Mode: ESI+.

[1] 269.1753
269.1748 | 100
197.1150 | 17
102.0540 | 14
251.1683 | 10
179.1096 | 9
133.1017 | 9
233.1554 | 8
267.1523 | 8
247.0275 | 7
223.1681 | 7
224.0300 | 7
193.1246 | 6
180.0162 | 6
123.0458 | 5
Composition C15H25O4+; not identified further. This scan alone may not settle the call. Observed at 2.5 min.

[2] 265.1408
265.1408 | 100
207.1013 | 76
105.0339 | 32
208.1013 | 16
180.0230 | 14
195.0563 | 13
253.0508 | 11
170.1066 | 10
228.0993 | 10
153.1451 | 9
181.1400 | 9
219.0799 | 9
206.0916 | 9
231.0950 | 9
Best ion formula, uncertain: C13H22NaO4+. Observed at 2.5 min.

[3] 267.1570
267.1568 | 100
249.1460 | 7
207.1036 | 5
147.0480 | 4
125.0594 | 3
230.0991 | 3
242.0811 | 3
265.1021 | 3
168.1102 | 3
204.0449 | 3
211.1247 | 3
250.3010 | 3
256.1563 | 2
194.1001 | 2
Composition C13H24NaO4+; not identified further. This scan alone may not settle the call. Observed at 2.5 min.

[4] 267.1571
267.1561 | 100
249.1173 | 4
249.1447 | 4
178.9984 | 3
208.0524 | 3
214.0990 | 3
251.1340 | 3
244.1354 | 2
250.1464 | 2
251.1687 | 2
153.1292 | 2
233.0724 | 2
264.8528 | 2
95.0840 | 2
Composition C13H24NaO4+; not identified further. This scan alone may not settle the call. Observed at 2.6 min.

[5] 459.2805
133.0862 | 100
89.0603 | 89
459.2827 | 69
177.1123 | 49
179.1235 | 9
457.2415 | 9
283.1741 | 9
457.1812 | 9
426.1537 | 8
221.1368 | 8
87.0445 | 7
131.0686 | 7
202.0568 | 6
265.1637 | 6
Likely decaethylene glycol, OCCOCCOCCOCCOCCOCCOCCOCCOCCOCCO (C20H42O11, [M+H]+). Observed at 2.6 min.
Structure candidates for C20H42O11 [M+H]+, most likely first: 82% decaethylene glycol, OCCOCCOCCOCCOCCOCCOCCOCCOCCOCCO | 18% none of these

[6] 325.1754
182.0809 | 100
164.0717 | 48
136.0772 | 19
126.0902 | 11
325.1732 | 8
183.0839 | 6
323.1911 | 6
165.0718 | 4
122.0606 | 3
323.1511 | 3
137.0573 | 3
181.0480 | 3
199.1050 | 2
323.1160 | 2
Best ion formula, uncertain: C16H25N2O5+. This scan alone may not settle the call. Observed at 2.6 min.

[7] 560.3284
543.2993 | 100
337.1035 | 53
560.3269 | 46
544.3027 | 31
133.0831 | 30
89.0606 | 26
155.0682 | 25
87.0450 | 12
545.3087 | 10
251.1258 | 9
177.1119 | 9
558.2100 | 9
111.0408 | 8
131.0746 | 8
Composition C24H50NO13+; not identified further. This scan alone may not settle the call. Observed at 2.6 min.

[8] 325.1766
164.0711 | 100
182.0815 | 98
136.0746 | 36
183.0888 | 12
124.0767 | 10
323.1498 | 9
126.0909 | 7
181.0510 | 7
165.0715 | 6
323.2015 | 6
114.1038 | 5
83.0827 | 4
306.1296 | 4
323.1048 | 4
Ion C16H25N2O5+, likely [M+H]+ of C16H24N2O5; structure open. This scan alone may not settle the call. Observed at 2.6 min.

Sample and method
Source: Homo sapiens
Acquired on: maXis
Material: feces
Title: Danone fermentation study
